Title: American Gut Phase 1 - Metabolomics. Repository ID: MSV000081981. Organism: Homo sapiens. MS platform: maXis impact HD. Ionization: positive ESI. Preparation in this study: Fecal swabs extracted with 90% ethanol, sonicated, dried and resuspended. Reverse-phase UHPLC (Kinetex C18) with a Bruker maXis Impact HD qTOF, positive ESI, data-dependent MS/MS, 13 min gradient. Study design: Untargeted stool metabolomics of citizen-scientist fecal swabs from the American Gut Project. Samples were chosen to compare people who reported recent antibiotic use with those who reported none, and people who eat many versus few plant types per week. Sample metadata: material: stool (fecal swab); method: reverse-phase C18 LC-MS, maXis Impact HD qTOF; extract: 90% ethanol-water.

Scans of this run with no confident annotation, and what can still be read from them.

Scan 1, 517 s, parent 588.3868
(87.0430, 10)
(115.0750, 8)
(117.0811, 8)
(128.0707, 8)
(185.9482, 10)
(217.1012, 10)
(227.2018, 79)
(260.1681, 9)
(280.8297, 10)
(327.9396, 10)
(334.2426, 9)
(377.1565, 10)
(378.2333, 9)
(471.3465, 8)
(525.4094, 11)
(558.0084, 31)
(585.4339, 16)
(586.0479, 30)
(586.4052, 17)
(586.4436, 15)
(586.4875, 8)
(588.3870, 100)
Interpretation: Tentative composition C34H54NO7+. A better scan would help confirm this.

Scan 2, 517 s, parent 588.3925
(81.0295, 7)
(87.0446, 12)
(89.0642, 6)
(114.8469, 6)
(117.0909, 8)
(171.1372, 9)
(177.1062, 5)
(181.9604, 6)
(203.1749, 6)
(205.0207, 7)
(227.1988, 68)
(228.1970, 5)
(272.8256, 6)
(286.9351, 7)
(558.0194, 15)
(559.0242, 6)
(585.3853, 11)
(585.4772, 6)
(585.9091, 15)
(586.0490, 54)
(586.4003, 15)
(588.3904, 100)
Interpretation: Tentative composition C27H58NO12+. The call may need more than this one scan.

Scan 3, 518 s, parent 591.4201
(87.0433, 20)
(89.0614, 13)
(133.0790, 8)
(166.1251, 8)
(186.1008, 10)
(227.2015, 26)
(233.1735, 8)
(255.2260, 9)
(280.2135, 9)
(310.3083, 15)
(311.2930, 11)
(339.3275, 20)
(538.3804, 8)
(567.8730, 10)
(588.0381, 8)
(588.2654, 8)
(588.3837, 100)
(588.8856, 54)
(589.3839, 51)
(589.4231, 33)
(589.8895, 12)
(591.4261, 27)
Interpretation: Fragments with one fitting formula: 87.0433 C4H7O2+.

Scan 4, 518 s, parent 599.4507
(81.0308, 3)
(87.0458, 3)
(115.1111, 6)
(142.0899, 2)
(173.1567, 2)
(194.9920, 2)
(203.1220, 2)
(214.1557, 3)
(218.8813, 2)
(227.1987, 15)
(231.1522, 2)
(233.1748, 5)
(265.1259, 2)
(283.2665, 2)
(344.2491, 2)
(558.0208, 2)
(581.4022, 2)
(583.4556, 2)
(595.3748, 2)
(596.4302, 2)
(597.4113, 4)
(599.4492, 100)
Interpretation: Tentative composition C32H64NaO8+. This ion alone may not settle the call.

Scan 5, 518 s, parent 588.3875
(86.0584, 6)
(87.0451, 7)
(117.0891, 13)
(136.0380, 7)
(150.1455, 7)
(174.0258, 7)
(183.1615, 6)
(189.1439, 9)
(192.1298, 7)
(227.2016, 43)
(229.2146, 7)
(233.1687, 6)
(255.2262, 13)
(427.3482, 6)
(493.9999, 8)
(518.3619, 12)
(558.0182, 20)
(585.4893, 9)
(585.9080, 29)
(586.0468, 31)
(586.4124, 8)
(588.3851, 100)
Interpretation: Tentative composition C34H54NO7+. A better scan would help confirm this.

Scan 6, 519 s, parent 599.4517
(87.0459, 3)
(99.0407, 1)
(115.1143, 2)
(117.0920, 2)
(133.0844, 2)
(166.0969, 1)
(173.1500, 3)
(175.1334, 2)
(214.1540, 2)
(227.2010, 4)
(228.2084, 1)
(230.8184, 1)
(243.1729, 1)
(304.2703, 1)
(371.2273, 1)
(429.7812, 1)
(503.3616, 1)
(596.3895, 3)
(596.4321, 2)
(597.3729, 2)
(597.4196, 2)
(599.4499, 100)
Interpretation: Tentative composition C32H64NaO8+. This ion alone may not settle the call.

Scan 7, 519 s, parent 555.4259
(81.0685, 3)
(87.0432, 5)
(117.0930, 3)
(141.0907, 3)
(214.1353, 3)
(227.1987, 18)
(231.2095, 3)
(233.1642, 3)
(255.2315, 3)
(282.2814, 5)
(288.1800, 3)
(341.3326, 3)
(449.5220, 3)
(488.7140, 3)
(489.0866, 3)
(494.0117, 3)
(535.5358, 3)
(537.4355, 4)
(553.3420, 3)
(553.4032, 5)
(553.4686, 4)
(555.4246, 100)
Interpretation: Tentative composition C30H60NaO7+. A better scan would help confirm this.

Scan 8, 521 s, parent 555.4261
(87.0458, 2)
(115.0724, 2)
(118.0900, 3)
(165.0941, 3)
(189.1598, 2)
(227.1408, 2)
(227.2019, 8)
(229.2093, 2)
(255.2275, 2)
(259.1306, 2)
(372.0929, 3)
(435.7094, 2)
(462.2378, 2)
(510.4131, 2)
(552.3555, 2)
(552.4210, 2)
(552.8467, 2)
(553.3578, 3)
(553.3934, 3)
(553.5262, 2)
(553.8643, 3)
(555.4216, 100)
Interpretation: Tentative composition C30H60NaO7+. A better scan would help confirm this.

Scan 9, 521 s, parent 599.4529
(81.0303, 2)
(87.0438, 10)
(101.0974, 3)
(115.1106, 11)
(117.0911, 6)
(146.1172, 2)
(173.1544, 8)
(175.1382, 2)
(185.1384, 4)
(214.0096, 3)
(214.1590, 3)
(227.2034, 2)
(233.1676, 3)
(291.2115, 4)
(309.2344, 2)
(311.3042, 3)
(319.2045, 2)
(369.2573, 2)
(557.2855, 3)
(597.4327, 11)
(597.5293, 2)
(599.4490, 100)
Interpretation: Fragments with one fitting formula: 117.0911 C6H13O2+, 87.0438 C4H7O2+.

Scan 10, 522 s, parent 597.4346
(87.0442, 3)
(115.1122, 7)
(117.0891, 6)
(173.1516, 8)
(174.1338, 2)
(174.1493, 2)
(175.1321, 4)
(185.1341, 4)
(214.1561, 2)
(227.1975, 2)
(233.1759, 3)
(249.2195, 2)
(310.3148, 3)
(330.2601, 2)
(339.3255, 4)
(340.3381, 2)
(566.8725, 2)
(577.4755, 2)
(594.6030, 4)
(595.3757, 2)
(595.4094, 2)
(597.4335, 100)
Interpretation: Tentative composition C32H62NaO8+. This ion alone may not settle the call.

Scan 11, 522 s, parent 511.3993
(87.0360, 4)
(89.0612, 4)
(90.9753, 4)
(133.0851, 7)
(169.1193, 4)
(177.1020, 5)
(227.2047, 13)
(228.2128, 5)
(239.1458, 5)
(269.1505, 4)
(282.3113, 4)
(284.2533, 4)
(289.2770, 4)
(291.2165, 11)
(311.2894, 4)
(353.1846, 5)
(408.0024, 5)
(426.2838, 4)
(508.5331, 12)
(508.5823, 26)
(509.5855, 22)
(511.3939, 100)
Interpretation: Tentative composition C28H56NaO6+. A better scan would help confirm this.

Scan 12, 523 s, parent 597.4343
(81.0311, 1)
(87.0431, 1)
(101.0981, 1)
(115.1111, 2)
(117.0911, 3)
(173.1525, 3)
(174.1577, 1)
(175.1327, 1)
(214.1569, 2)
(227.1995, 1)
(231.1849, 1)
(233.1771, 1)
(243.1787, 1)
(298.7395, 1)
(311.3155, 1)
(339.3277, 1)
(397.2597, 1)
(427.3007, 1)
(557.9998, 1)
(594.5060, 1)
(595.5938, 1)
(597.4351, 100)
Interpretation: Tentative composition C32H62NaO8+. This ion alone may not settle the call.

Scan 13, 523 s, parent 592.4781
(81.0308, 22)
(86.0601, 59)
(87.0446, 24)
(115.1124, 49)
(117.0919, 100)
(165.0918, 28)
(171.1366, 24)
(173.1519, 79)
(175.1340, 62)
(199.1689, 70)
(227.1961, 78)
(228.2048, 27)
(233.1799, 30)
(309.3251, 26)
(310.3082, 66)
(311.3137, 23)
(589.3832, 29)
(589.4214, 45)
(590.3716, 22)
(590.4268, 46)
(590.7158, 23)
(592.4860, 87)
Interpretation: Fragments with one fitting formula: 115.1124 C7H15O+, 87.0446 C4H7O2+, 86.0601 C4H8NO+.

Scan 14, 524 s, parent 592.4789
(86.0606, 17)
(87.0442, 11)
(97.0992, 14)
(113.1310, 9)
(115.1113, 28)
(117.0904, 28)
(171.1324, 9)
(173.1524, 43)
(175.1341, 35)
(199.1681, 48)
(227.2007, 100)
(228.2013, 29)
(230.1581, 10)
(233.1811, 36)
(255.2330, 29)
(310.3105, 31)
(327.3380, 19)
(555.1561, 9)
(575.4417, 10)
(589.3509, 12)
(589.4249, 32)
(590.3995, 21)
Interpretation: Tentative composition C32H66NO8+. A better scan would help confirm this.

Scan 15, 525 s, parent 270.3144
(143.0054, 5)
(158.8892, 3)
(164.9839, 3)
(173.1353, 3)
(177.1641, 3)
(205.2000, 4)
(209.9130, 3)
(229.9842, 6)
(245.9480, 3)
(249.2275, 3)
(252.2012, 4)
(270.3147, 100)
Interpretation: Tentative composition C18H40N+. A better scan would help confirm this.

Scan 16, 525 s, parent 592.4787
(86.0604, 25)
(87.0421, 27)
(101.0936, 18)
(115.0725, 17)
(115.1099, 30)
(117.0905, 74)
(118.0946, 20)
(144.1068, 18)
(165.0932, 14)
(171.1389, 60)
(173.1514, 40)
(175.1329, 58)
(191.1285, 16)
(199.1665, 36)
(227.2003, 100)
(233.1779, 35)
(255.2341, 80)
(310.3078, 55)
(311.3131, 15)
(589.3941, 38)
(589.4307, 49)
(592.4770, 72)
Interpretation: Tentative composition C32H66NO8+. A better scan would help confirm this.

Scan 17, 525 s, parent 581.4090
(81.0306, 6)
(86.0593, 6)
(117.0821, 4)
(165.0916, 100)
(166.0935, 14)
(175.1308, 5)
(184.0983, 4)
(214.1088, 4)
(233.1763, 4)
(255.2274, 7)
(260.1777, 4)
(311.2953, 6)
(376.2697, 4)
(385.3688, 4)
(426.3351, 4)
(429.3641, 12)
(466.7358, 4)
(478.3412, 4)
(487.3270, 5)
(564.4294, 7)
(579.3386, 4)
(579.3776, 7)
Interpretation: Fragments with one fitting formula: 165.0916 C10H13O2+, 86.0593 C4H8NO+.

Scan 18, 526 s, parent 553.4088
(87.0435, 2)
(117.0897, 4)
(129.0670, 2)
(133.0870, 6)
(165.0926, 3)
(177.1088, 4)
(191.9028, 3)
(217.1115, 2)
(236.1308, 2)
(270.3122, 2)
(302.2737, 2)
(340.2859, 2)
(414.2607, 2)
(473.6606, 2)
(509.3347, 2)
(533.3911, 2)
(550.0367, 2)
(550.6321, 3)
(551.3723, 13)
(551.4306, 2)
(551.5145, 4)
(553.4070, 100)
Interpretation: Tentative composition C30H58NaO7+. A better scan would help confirm this.

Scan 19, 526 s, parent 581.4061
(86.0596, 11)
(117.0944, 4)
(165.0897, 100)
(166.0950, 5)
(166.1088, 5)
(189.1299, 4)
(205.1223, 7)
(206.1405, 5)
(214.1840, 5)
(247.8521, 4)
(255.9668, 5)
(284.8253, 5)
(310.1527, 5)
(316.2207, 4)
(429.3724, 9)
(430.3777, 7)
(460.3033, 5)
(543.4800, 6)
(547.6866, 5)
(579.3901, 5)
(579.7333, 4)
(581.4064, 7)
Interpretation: Main product ions: 429.3724 C29H49O2+, 86.0596 C4H8NO+. Tentative composition C34H53N4O4+.

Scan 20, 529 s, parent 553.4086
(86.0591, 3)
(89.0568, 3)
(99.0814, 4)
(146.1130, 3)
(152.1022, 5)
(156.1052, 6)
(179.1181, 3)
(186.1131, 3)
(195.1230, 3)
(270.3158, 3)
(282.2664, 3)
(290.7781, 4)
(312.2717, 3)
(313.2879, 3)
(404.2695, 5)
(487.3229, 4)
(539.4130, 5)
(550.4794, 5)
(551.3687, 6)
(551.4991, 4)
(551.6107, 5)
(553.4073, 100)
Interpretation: Tentative composition C30H58NaO7+. A better scan would help confirm this.

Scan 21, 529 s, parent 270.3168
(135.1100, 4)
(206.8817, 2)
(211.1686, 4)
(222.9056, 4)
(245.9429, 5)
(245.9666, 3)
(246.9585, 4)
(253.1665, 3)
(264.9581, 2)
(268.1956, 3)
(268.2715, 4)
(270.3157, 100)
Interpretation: Tentative composition C18H40N+. A better scan would help confirm this.

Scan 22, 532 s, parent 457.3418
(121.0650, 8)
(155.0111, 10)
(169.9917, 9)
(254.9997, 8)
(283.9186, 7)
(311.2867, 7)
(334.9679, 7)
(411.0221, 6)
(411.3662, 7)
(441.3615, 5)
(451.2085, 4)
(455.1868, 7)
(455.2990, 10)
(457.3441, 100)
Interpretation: Tentative composition C28H45N2O3+. A better scan would help confirm this.
